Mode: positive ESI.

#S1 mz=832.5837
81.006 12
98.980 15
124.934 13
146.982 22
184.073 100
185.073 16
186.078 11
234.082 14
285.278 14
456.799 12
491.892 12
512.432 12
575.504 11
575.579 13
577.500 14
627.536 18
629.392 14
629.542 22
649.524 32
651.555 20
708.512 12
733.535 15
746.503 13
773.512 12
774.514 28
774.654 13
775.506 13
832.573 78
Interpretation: Tentatively the lipid PC O-40:8;O (C48H82NO8P, [M+H]+). Estimated probability 0.60. tR 487 s.
Annotated peaks: 774.514 C45H75O8P+• | 773.512 C45H74O8P+ | 746.503 C47H71O5P+• | 708.512 C41H73O7P+• | 627.536 C41H71O4+ | 575.579 C39H75O2+ | 575.504 C37H67O4+ | 512.432 C30H58NO5+ | 285.278 C18H37O2+

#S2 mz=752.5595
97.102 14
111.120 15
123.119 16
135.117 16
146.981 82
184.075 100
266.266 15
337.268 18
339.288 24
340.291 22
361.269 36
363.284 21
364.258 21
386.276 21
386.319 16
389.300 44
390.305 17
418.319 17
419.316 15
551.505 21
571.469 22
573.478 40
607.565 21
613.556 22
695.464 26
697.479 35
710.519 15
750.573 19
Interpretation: Tentative composition C43H79NO7P+. Estimated probability 0.74. tR 515 s.
Annotated peaks: 710.519 C41H75O7P+• | 613.556 C41H73O3+ | 607.565 C39H75O4+ | 571.469 C37H63O4+ | 551.505 C35H67O4+ | 419.316 C26H43O4+ | 339.288 C21H39O3+ | 135.117 C10H15+ | 97.102 C7H13+

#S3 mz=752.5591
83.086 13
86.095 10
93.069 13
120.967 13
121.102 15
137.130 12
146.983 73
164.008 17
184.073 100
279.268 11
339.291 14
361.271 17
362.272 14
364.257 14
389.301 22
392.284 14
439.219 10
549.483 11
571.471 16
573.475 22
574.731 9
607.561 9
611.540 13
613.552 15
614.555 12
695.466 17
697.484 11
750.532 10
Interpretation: Tentative composition C43H79NO7P+. Class: Glycerophospholipids. Estimated probability 0.74. tR 519 s.
Annotated peaks: 613.552 C41H73O3+ | 611.540 C41H71O3+ | 571.471 C37H63O4+ | 279.268 C19H35O+ | 121.102 C9H13+ | 83.086 C6H11+

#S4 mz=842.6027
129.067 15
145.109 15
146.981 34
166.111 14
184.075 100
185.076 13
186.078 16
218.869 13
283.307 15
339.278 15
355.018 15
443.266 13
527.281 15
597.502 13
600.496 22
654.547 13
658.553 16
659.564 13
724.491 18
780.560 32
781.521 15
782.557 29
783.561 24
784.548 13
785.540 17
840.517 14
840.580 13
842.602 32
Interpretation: Tentative composition C48H86NNaO7P+. Another ion of the same compound would help confirm this. Estimated probability 0.72. tR 526 s.
Annotated peaks: 842.602 C48H86NNaO7P+ precursor | 785.540 C45H79NaO7P+ | 783.561 C46H81NaO6P+ | 782.557 C46H80NaO6P+• | 146.981 C2H5NaO4P+

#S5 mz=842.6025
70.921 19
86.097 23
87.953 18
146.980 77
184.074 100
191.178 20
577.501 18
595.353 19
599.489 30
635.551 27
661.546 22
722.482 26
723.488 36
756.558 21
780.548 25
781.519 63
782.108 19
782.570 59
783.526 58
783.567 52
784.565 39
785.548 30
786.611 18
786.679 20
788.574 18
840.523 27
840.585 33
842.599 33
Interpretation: Tentative composition C48H86NNaO7P+. Another ion of the same compound would help confirm this. tR 542 s.

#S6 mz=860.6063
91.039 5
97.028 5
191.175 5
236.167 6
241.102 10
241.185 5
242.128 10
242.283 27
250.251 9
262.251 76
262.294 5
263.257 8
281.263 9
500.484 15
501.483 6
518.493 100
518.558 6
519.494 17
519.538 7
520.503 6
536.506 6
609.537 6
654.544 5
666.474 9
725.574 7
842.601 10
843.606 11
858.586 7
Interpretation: Tentatively the lipid Hex2Cer 34:2;O2 (C46H85NO13, [M+H]+). Estimated probability 0.66. tR 582 s.
Annotated peaks: 843.606 C46H85NO12+• | 842.601 C46H84NO12+ | 725.574 C39H81O11+ | 666.474 C34H68NO11+ | 536.506 C34H66NO3+ | 518.493 C34H64NO2+ | 500.484 C34H62NO+ | 262.251 C18H32N+ | 242.283 C16H36N+ | 241.102 C19H13+ | 97.028 C5H5O2+ | 91.039 C3H7O3+

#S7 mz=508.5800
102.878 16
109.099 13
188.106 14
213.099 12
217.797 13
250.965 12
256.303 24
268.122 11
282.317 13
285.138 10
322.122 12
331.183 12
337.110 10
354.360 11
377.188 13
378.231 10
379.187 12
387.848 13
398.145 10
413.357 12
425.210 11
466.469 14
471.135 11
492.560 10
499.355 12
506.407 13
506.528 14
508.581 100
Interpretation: Tentative composition C35H74N+. This scan alone may not settle the call. Some main peaks are unassigned, so the spectrum may be mixed. tR 590 s.

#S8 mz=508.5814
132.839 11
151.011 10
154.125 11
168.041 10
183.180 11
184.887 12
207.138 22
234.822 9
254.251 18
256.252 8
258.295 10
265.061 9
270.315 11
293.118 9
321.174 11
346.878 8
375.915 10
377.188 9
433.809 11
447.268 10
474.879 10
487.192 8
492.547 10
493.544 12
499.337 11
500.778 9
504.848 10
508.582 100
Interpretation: Tentative composition C35H74N+. This scan alone may not settle the call. Some main peaks are unassigned, so the spectrum may be mixed. tR 592 s.

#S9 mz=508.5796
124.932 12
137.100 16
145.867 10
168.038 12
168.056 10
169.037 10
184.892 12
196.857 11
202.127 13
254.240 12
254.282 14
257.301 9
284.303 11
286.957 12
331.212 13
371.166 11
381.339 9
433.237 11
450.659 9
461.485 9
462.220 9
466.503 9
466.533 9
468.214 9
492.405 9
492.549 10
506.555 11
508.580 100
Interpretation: Tentative composition C35H74N+. This scan alone may not settle the call. Some main peaks are unassigned, so the spectrum may be mixed. tR 593 s.

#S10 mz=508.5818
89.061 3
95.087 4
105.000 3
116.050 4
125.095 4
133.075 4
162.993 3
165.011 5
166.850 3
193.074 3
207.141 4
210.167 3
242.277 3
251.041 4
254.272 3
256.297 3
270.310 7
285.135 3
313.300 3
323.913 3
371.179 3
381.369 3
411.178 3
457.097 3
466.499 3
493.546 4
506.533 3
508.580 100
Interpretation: Tentative composition C35H74N+. This scan alone may not settle the call. tR 617 s.

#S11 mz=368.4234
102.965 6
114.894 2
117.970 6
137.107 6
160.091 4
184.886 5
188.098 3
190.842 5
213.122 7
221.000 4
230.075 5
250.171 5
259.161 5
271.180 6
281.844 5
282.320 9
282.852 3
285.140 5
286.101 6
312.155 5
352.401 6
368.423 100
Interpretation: Tentative composition C25H54N+. This scan alone may not settle the call. tR 638 s.

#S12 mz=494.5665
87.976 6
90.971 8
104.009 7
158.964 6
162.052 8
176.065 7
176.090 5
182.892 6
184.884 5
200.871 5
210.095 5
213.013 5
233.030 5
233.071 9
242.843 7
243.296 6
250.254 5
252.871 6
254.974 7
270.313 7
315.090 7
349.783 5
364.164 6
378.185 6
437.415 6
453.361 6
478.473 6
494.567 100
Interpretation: Tentative composition C34H72N+. This scan alone may not settle the call. tR 652 s.

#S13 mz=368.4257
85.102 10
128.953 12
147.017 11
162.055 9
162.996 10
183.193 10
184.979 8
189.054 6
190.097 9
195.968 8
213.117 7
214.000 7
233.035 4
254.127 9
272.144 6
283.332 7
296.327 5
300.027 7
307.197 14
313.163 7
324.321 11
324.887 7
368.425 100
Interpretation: Tentative composition C25H54N+. This scan alone may not settle the call. tR 672 s.

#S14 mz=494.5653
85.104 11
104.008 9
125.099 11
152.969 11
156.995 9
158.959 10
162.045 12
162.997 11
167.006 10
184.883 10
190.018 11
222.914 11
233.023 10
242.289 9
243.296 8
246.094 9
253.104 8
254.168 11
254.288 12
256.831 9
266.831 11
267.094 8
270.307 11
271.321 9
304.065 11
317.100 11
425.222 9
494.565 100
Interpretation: Tentative composition C34H72N+. Some main peaks are unassigned, so the spectrum may be mixed. tR 689 s.

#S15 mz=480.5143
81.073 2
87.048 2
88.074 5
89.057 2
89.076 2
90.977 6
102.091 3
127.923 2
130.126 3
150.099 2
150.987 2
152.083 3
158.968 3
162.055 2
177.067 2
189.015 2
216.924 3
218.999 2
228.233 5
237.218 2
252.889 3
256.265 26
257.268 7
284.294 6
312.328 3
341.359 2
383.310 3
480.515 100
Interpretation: C32H66NO+; most likely C32H65NO as [M+H]+. No structure assigned. Class: Fatty Acyls. Estimated probability 0.74. tR 703 s.
Annotated peaks: 480.515 C32H66NO+ precursor | 312.328 C20H42NO+ | 284.294 C18H38NO+ | 256.265 C16H34NO+ | 228.233 C14H30NO+ | 102.091 C5H12NO+
Candidates for C32H65NO [M+H]+, with the chance of each: N-hexadecylhexadecanamide, CCCCCCCCCCCCCCCCNC(=O)CCCCCCCCCCCCCCC: 0.38 | N-octadecyltetradecanamide, CCCCCCCCCCCCCCCCCCNC(=O)CCCCCCCCCCCCC: 0.11 | none of these: 0.51

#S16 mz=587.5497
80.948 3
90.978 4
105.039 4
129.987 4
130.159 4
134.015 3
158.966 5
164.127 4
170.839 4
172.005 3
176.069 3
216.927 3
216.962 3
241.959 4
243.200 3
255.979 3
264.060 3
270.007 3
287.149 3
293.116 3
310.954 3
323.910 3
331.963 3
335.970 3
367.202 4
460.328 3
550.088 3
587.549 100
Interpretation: Ion formula C36H72N2NaO2+; adduct and structure open. Another ion of the same compound would help confirm this. tR 713 s.

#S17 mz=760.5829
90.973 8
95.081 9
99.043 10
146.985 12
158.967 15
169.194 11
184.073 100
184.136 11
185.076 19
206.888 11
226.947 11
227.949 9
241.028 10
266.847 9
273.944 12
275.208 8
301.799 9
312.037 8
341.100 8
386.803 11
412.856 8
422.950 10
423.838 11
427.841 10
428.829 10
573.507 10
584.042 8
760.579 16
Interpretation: Likely the lipid PC 34:1 (C42H82NO8P, [M+H]+). Estimated probability 0.74. tR 728 s.
Annotated peaks: 760.579 C42H83NO8P+ precursor | 169.194 C12H25+ | 146.985 C4H4O4P+ | 99.043 C5H7O2+

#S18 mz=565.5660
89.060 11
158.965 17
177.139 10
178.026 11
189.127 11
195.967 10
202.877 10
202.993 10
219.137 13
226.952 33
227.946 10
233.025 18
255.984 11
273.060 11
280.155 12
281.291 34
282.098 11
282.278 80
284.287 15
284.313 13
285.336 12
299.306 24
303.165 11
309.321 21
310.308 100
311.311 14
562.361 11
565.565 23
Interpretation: Tentative composition C36H73N2O2+. tR 731 s.

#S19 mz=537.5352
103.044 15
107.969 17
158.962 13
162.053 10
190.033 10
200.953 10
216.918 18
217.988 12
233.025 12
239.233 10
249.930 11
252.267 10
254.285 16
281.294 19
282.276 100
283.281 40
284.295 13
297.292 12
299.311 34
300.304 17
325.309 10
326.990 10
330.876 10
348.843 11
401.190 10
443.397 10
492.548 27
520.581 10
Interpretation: Tentative composition C34H69N2O2+. Some main peaks are unassigned, so the spectrum may be mixed. tR 731 s.

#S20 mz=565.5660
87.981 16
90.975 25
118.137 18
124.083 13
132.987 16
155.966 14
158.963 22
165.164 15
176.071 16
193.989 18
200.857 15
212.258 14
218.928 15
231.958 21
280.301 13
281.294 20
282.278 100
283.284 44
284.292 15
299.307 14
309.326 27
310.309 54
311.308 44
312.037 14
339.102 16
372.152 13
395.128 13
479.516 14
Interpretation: Tentative composition C36H73N2O2+. The call may need more than this one scan. tR 732 s.

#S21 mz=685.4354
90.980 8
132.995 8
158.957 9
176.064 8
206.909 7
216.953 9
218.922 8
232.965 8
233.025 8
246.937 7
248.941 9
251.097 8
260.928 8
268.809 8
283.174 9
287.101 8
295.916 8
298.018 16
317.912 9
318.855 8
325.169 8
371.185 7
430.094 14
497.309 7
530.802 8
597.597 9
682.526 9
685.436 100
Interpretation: Ion formula C42H63NaO4P+; adduct and structure open. Another ion of the same compound would help confirm this. tR 751 s.

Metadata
Sample origin: Homo sapiens
Acquired on: maXis
Preparation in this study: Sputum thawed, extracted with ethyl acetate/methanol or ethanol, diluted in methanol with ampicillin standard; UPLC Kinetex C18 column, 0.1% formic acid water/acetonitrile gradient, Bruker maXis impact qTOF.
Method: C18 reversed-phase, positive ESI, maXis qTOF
Material: sputum
Dataset: Cross Sectional CF Sputum Samples
